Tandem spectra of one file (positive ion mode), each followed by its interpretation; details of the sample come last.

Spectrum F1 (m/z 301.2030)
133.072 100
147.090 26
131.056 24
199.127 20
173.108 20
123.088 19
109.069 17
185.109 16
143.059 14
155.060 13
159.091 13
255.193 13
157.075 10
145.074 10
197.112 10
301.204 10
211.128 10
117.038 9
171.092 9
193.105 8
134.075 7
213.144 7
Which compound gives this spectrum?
Low-mass fragments fit 173.108 C11H13N2+, 159.091 C10H11N2+. It comes off at 4.7 min.

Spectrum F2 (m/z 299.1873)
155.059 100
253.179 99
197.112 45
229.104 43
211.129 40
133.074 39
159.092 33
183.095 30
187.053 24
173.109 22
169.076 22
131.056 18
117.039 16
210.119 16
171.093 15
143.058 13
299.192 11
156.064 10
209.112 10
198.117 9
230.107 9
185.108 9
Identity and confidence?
Low-mass fragments fit 169.076 C11H9N2+, 159.092 C10H11N2+. Possible markers: 159.092 (tryptophan immonium). It comes off at 4.8 min.

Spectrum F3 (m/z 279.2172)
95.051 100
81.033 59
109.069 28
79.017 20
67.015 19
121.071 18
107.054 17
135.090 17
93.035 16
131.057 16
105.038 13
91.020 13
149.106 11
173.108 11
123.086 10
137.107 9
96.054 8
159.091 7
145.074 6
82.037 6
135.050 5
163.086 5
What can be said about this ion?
Low-mass fragments fit 79.017 C5H3O+. It comes off at 5.1 min.

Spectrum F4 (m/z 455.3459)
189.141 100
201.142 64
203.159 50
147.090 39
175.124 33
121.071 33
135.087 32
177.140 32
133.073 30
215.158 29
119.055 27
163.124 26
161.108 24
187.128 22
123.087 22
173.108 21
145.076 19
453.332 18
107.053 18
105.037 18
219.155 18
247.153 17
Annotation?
Low-mass fragments fit 145.076 C9H9N2+. It comes off at 5.1 min.

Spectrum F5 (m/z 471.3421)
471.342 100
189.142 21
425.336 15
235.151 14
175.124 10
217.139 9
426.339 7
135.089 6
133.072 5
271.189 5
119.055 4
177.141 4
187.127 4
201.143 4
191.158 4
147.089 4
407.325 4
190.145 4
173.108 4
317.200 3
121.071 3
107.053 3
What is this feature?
Losses from the precursor: CH2O2 to 425.336, CH2O2 + H2O to 407.325. Low-mass fragments fit 173.108 C11H13N2+. It comes off at 5.2 min.

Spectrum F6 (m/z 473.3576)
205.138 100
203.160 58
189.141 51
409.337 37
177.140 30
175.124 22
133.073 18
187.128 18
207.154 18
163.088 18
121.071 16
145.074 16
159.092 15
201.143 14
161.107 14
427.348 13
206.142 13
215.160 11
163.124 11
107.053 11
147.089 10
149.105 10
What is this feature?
Low-mass fragments fit 161.107 C10H13N2+, 159.092 C10H11N2+. Possible markers: 159.092 (tryptophan immonium). It comes off at 5.2 min.

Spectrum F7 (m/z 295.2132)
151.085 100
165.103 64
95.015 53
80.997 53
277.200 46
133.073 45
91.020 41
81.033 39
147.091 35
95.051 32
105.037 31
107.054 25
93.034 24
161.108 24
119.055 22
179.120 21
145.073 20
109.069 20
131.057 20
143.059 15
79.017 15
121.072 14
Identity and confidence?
Low-mass fragments fit 165.103 C9H13N2O+, 161.108 C10H13N2+, 81.033 C5H5O+. It comes off at 5.2 min.

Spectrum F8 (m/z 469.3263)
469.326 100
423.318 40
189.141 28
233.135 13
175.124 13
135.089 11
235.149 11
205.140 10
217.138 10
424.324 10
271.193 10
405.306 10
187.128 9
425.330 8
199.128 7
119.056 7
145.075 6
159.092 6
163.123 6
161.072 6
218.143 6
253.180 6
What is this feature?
Low-mass fragments fit 163.123 C10H15N2+, 159.092 C10H11N2+. Possible markers: 159.092 (tryptophan immonium). It comes off at 5.4 min.

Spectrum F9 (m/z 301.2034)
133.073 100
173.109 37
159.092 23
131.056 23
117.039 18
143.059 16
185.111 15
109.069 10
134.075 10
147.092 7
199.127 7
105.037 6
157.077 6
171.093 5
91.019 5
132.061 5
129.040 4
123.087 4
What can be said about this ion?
Low-mass fragments fit 159.092 C10H11N2+, 147.092 C9H11N2+. Possible markers: 159.092 (tryptophan immonium). It comes off at 5.5 min.

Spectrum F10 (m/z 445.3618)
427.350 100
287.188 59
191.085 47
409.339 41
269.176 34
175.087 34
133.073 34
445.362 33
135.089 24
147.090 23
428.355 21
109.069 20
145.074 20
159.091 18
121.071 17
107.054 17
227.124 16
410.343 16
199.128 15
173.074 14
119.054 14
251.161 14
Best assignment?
Losses from the precursor: H2O to 427.350, 2 H2O to 409.339. It comes off at 5.5 min.

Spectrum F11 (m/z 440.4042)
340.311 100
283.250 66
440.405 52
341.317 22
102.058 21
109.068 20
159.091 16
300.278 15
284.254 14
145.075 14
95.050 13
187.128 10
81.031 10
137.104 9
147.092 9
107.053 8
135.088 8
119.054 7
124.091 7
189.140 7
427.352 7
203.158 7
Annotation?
Low-mass fragments fit 159.091 C10H11N2+, 147.092 C9H11N2+. Possible markers: 159.091 (tryptophan immonium). It comes off at 5.6 min.

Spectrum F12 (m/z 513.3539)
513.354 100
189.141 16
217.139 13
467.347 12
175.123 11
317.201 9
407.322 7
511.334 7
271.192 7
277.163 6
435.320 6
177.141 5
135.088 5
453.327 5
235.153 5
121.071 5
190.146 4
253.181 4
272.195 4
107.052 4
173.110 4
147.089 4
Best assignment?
Losses from the precursor: CH2O2 to 467.347. It comes off at 5.7 min.

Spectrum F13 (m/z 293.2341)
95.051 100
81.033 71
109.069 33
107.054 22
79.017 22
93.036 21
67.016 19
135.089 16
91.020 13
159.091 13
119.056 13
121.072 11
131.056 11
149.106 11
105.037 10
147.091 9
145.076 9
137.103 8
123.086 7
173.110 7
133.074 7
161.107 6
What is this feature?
Low-mass fragments fit 161.107 C10H13N2+, 81.033 C5H5O+. It comes off at 5.7 min.

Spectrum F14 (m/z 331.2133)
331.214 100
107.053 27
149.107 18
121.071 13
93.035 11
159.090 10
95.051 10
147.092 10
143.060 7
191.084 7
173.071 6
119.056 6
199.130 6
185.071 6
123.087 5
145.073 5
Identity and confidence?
Low-mass fragments fit 149.107 C9H13N2+, 147.092 C9H11N2+, 143.060 C9H7N2+. It comes off at 5.8 min.

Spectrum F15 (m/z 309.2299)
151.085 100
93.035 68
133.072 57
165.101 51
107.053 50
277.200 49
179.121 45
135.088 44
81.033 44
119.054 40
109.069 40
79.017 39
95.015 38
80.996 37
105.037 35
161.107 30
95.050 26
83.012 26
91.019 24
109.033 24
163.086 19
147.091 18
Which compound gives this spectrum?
Low-mass fragments fit 161.107 C10H13N2+, 81.033 C5H5O+. It comes off at 5.8 min.

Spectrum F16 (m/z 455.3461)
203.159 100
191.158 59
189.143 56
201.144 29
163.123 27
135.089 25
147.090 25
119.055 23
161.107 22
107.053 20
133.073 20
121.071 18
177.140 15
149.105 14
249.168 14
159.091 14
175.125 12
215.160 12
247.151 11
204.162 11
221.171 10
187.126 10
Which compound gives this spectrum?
Low-mass fragments fit 163.123 C10H15N2+, 161.107 C10H13N2+. It comes off at 5.8 min.

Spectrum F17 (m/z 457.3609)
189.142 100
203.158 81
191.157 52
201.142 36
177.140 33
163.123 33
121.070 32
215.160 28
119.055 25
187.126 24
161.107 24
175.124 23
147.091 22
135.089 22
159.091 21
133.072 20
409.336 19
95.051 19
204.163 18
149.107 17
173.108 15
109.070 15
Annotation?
Low-mass fragments fit 163.123 C10H15N2+, 161.107 C10H13N2+, 159.091 C10H11N2+. Possible markers: 159.091 (tryptophan immonium). It comes off at 5.8 min.

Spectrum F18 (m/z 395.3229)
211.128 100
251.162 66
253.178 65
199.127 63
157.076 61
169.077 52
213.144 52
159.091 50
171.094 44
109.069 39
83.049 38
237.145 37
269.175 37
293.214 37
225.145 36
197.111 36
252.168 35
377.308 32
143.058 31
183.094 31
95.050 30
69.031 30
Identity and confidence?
Low-mass fragments fit 159.091 C10H11N2+, 157.076 C10H9N2+, 83.049 C5H7O+. Possible markers: 159.091 (tryptophan immonium). It comes off at 5.9 min.

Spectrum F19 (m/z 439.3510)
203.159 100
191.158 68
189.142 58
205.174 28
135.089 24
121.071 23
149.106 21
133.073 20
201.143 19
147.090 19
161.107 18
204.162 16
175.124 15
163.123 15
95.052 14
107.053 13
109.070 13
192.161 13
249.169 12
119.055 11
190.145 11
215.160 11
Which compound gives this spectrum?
Low-mass fragments fit 163.123 C10H15N2+. It comes off at 5.9 min.

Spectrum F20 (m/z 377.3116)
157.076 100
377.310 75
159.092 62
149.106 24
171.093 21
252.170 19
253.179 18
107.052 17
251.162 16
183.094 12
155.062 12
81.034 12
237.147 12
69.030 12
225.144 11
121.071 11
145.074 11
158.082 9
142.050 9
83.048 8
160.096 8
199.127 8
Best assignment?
Low-mass fragments fit 157.076 C10H9N2+, 142.050 C6H8NO3+, 81.034 C5H5O+. It comes off at 5.9 min.

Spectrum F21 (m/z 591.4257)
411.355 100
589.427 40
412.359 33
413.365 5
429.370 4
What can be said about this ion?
The ion is C35H59O7+. This scan alone may not settle the call. Much of the strong signal is not assigned to this ion. It comes off at 6.0 min.

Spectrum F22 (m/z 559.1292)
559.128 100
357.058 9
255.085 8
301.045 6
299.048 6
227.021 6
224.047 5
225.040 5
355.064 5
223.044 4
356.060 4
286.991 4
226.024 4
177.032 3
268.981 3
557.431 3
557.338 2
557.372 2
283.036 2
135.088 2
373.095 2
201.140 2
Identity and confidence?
Not annotated. It comes off at 6.2 min.

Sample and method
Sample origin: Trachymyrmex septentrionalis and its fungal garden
Mass spectrometer: impact HD
Material: fungus garden
Extract: dichloromethane:methanol 2:1
Latitude and longitude as deposited: 34.59 N, 78.45 W
Data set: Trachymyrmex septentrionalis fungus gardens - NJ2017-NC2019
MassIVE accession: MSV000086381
